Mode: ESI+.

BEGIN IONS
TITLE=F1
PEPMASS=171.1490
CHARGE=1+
55.0545 4 C4H7+ loss of C5H12N2O
59.0606 4 C2H7N2+ loss of C7H12O
69.0699 2 C5H9+ loss of C4H10N2O
70.0651 2
72.0444 31 C3H6NO+ loss of C6H13N
72.0807 2
83.0854 9 C6H11+ loss of C3H8N2O
84.0443 7 C4H6NO+ loss of C5H13N
85.0759 4 C4H9N2+ loss of C5H10O
89.0708 60 C3H9N2O+ loss of C6H10
90.0743 2
92.0494 2
98.0710 2
107.0855 2
109.1011 2
110.0712 3
111.0916 4 C6H11N2+ loss of C3H8O
112.0869 2
113.1071 10 C6H13N2+ loss of C3H6O
125.0972 2
126.1024 4
127.0977 2
130.0499 10
130.0609 2
130.1589 3
153.0911 2
154.1336 8
171.1489 100 C9H19N2O+ precursor
END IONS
C9H19N2O+; most likely C9H18N2O as [M+H]+. No structure assigned. Estimated probability 0.89. Observed at 9.4 min.
Chance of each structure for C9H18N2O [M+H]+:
  3-Cyclohexyl-1,1-dimethylurea, CN(C)C(=O)NC1CCCCC1 (24%)
  none of these (76%)

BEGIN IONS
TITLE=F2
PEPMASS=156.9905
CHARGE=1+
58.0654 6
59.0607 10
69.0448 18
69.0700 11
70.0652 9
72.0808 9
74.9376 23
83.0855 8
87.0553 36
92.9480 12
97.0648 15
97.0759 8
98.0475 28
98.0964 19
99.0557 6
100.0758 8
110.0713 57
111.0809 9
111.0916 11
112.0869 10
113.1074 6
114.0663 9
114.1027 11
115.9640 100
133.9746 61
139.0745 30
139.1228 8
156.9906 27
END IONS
Reads as inorganic or metal-containing ion. This scan alone may not settle the call. Estimated probability 0.78. Observed at 9.2 min.

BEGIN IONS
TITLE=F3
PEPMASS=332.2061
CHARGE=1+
58.0654 13 C3H8N+
71.0856 3
81.0699 2
91.0542 25 C7H7+
95.0856 3
105.0337 7 C7H5O+
113.0599 4 C6H9O2+
119.0856 2
121.1006 2
147.8943 2
149.0596 100 C9H9O2+ loss of C7H21NO4
150.0629 4
228.8777 10
240.2688 15
246.8856 2
267.8872 4
268.8727 9
286.8843 16
291.1166 3
307.9456 2
308.9017 4
309.8719 2
END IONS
Ion formula probably C16H30NO6+. This spectrum alone may not be enough to confirm it. Estimated probability 0.75. Observed at 9.2 min.

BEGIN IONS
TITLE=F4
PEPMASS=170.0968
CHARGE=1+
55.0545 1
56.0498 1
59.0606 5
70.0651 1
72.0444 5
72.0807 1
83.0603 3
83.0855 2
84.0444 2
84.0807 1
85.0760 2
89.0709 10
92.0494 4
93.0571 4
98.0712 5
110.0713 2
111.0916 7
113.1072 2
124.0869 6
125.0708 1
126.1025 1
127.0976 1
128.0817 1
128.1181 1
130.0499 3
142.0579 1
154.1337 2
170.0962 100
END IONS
Ion formula probably C12H12N+. Observed at 9.5 min.

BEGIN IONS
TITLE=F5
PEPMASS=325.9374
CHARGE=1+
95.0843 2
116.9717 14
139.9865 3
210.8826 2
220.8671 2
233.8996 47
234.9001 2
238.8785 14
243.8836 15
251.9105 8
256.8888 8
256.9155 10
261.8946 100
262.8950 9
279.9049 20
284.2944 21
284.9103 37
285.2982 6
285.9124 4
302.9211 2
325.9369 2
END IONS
Reads as inorganic or metal-containing ion. Estimated probability 0.80. Observed at 9.3 min.

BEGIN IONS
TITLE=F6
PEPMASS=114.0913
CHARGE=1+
54.0342 4 C3H4N+ loss of C3H8O
55.0546 1
56.0498 3 C3H6N+ loss of C3H6O
58.0654 1
59.0368 7
59.0606 1
60.0446 2 C2H6NO+ loss of C4H6
68.0496 3 C4H6N+ loss of C2H6O
69.0336 6 C4H5O+ loss of C2H7N
69.0700 5 C5H9+ loss of CH3NO
70.0652 6 C4H8N+ loss of C2H4O
71.0603 1
71.0684 1
72.0444 1
72.0808 5 C4H10N+ loss of C2H2O
73.0760 7
79.0542 5 C6H7+ loss of H2O + NH3
82.0525 1
83.0603 28
84.0636 4
86.0600 2 C4H8NO+ loss of C2H4
86.0964 1
95.0604 2
96.0807 7 C6H10N+ loss of H2O
97.0649 2 C6H9O+ loss of NH3
97.0760 3
97.0841 1
114.0913 100 C6H12NO+ precursor
END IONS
C6H12NO+; most likely C6H11NO as [M+H]+. No structure assigned. Estimated probability 0.79. Observed at 9.1 min.
Chance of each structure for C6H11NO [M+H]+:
  Caprolactam, OC1=NCCCCC1 (41%)
  3-iminohexan-2-one, CCCC(=N)C(C)=O (4%)
  none of these (55%)

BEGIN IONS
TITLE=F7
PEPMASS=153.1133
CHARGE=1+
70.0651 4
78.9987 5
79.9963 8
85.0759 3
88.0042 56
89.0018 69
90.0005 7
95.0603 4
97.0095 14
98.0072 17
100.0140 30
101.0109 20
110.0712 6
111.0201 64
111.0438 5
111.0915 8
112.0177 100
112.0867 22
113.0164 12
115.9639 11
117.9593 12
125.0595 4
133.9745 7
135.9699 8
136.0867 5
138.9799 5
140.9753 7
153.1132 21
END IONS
Ion formula C7H13N4+; adduct and structure open. This scan alone may not settle the call. Some main peaks are unassigned, so the spectrum may be mixed. Observed at 9.2 min.

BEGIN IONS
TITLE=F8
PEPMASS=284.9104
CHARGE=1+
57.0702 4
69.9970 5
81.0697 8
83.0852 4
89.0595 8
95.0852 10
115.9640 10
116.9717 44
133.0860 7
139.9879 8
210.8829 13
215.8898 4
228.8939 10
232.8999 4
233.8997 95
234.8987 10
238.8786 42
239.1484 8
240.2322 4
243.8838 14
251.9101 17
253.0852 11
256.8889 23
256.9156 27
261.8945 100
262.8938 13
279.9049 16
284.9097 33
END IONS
Reads as inorganic or metal-containing ion. Estimated probability 0.80. Observed at 9.1 min.

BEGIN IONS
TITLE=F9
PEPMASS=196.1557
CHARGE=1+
59.0606 28 C2H7N2+ loss of C7H11N3
70.0652 34 C4H8N+ loss of C5H10N4
72.0808 25 C4H10N+ loss of C5H8N4
85.0760 54 C4H9N2+ loss of C5H9N3
89.0596 33
95.0855 21
97.0759 31 C5H9N2+ loss of C4H9N3
110.0713 62 C5H8N3+ loss of C4H10N2
111.0916 57 C6H11N2+ loss of C3H7N3
112.0869 83 C5H10N3+ loss of C4H8N2
113.0824 28 C4H9N4+ loss of C5H9N
113.1072 47 C6H13N2+ loss of C3H5N3
113.9636 40
114.1026 60 C5H12N3+ loss of C4H6N2
124.0870 23 C6H10N3+ loss of C3H8N2
131.9743 32
136.0867 26 C7H10N3+ loss of C2H8N2
137.0819 53 C6H9N4+ loss of C3H9N
137.1060 24
138.1025 74 C7H12N3+ loss of C2H6N2
151.0387 22
151.0977 58 C7H11N4+ loss of C2H7N
153.1131 63 C7H13N4+ loss of C2H5N
155.0926 54
155.1288 55 C7H15N4+ loss of C2H3N
179.0927 87
179.1288 66 C9H15N4+ loss of NH3
196.1557 100 C9H18N5+ precursor
END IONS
Ion formula C9H18N5+; adduct and structure open. Estimated probability 0.98. Observed at 9.5 min.

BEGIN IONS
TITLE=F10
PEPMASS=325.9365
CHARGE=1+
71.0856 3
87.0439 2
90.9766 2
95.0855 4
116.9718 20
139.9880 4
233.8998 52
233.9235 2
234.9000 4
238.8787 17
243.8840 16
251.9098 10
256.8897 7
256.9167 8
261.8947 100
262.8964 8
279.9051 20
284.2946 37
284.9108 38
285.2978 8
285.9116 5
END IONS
Reads as inorganic or metal-containing ion. Estimated probability 0.80. Observed at 9.5 min.

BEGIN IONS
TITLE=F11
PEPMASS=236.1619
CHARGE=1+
57.0702 9 C4H9+ loss of C6H9N7
59.0606 9 C2H7N2+ loss of C8H11N5
70.0653 7 C4H8N+ loss of C6H10N6
81.0700 8
85.0759 11 C4H9N2+ loss of C6H9N5
95.0854 8
97.0760 8 C5H9N2+ loss of C5H9N5
109.0761 8 C6H9N2+ loss of C4H9N5
110.0713 14 C5H8N3+ loss of C5H10N4
111.0917 12 C6H11N2+ loss of C4H7N5
112.0870 15 C5H10N3+ loss of C5H8N4
122.0712 17 C6H8N3+ loss of C4H10N4
124.0871 12 C6H10N3+ loss of C4H8N4
126.1025 7 C6H12N3+ loss of C4H6N4
136.0869 9 C7H10N3+ loss of C3H8N4
138.1024 8 C7H12N3+ loss of C3H6N4
148.0871 7 C8H10N3+ loss of C2H8N4
149.0822 10 C7H9N4+ loss of C3H9N3
150.1025 8 C8H12N3+ loss of C2H6N4
151.0977 13 C7H11N4+ loss of C3H7N3
153.1133 7 C7H13N4+ loss of C3H5N3
172.9772 7
177.1134 14
190.1088 17 C9H12N5+ loss of CH6N2
192.1240 10 C9H14N5+ loss of CH4N2
194.1401 8 C9H16N5+ loss of CH2N2
195.0874 8
236.1624 100 C10H18N7+ precursor
END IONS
Ion formula probably C10H18N7+. Another ion of the same compound would help confirm this. Estimated probability 0.57. Observed at 9.4 min.

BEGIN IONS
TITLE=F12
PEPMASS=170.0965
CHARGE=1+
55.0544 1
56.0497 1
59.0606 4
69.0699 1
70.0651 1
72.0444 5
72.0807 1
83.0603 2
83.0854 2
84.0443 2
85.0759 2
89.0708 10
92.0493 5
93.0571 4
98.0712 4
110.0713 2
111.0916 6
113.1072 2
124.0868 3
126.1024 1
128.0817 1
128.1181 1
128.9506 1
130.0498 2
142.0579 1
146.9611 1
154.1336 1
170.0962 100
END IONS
Ion formula probably C12H12N+. May be an in-source fragment. Observed at 9.3 min.

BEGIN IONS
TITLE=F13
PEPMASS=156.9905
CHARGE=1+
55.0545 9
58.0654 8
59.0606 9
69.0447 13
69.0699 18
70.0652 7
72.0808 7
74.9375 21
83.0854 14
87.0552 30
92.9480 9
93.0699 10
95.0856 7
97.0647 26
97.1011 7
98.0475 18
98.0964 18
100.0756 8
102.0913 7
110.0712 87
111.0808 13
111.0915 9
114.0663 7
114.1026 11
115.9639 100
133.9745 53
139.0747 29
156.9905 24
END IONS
Reads as inorganic or metal-containing ion. This scan alone may not settle the call. Estimated probability 0.78. Observed at 9.0 min.

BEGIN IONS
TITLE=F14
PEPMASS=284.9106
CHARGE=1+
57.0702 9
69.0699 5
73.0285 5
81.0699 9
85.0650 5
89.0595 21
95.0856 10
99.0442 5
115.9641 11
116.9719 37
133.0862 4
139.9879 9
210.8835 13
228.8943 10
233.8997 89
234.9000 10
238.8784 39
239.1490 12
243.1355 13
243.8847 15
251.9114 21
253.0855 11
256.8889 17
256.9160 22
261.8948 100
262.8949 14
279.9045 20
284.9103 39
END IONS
Reads as inorganic or metal-containing ion. Estimated probability 0.80. Observed at 9.4 min.

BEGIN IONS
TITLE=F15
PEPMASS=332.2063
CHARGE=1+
57.0701 8 C4H9+
58.0655 15 C3H8N+
69.0700 6 C5H9+
71.0856 5 C5H11+
91.0543 44 C7H7+
95.0855 6 C7H11+
99.9022 3
101.0399 3
105.0333 6 C7H5O+
113.0596 7 C6H9O2+
119.0854 5 C9H11+
149.0596 100 C9H9O2+ loss of C7H21NO4
150.0631 9
228.8771 4
240.2683 20
243.2181 4
268.8721 7
286.8865 12
308.8992 5
312.2378 4
315.1968 5
END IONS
Ion formula probably C16H30NO6+. This spectrum alone may not be enough to confirm it. Estimated probability 0.71. Observed at 9.0 min.

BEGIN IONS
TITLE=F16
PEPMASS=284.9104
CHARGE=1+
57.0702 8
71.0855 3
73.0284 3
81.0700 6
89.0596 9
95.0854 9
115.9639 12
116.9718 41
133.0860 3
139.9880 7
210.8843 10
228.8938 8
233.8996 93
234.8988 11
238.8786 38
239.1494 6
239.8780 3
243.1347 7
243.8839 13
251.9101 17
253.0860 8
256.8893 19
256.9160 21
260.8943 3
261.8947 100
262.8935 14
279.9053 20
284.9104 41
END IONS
Reads as inorganic or metal-containing ion. Estimated probability 0.80. Observed at 9.2 min.

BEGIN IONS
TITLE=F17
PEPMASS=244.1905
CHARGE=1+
55.0545 6 C4H7+ loss of C9H19NO3
57.0702 6 C4H9+ loss of C9H17NO3
67.0543 6 C5H7+ loss of C8H19NO3
69.0699 9 C5H9+ loss of C8H17NO3
81.0698 22 C6H9+ loss of C7H17NO3
83.0855 21 C6H11+ loss of C7H15NO3
95.0855 16 C7H11+ loss of C6H15NO3
97.0647 5 C6H9O+ loss of C7H17NO2
97.1011 19 C7H13+ loss of C6H13NO3
107.0854 10 C8H11+ loss of C5H15NO3
111.0802 6 C7H11O+ loss of C6H15NO2
121.1010 10 C9H13+ loss of C4H13NO3
122.0712 5
137.0822 5
161.0818 24
163.0975 5
163.1480 35 C12H19+ loss of CH7NO3
173.1322 6 C13H17+ loss of H9NO3
179.0927 6
180.1746 24 C12H22N+ loss of CH2O2 + H2O
181.1584 20 C12H21O+ loss of CH5NO2
198.1852 8 C12H24NO+ loss of CH2O2
202.1086 37
203.1073 7
209.1533 6 C13H21O2+ loss of H2O + NH3
220.1191 17
226.1800 100 C13H24NO2+ loss of H2O
227.1834 7
END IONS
C13H26NO3+; most likely C13H25NO3 as [M+H]+. No structure assigned. Estimated probability 0.89. Observed at 9.5 min.
Chance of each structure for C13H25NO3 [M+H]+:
  13-amino-13-oxotridecanoic acid, NC(=O)CCCCCCCCCCCC(=O)O (in silico) (13%)
  12-formamidododecanoic acid, O=CNCCCCCCCCCCCC(=O)O (3%)
  none of these (84%)

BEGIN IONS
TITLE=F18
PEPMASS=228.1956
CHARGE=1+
55.0545 13 C4H7+ loss of C9H19NO2
67.0543 25 C5H7+ loss of C8H19NO2
69.0699 19 C5H9+ loss of C8H17NO2
81.0698 40 C6H9+ loss of C7H17NO2
83.0855 44 C6H11+ loss of C7H15NO2
95.0855 90 C7H11+ loss of C6H15NO2
97.1011 31 C7H13+ loss of C6H13NO2
109.1011 64 C8H13+ loss of C5H13NO2
111.0804 13 C7H11O+ loss of C6H15NO
116.9516 31
117.9594 25
118.9674 16
119.0855 14 C9H11+ loss of C4H15NO2
119.9751 44
133.1011 19 C10H13+ loss of C3H13NO2
134.9622 29
141.9833 15
142.9912 19
145.9542 13
147.1168 12 C11H15+ loss of C2H11NO2
151.1480 13 C11H19+ loss of C2H7NO2
163.9648 100
175.1480 74 C13H19+ loss of 2 H2O + NH3
181.9754 14
186.9807 36
193.1586 38 C13H21O+ loss of H2O + NH3
211.1692 15 C13H23O2+ loss of NH3
228.1961 21 C13H26NO2+ precursor
END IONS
Ion formula C13H26NO2+; adduct and structure open. Estimated probability 0.99. Observed at 9.3 min.

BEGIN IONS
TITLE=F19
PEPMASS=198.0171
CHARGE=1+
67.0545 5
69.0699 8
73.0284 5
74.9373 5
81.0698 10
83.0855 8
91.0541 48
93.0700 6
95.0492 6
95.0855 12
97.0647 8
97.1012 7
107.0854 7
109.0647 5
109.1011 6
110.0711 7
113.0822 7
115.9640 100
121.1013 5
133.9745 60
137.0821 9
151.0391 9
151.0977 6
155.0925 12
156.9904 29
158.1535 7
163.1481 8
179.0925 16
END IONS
Low-mass fragments fit 73.0284 C3H5O2+. Observed at 9.0 min.

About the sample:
Source given for the study: built environment
Acquired on: Q Exactive
Surface location: stair_handrail
Material: wood surface swab
Method: C18 positive ESI Q Exactive Plus
Extract: 50% ethanol
Setting: research building
Dataset: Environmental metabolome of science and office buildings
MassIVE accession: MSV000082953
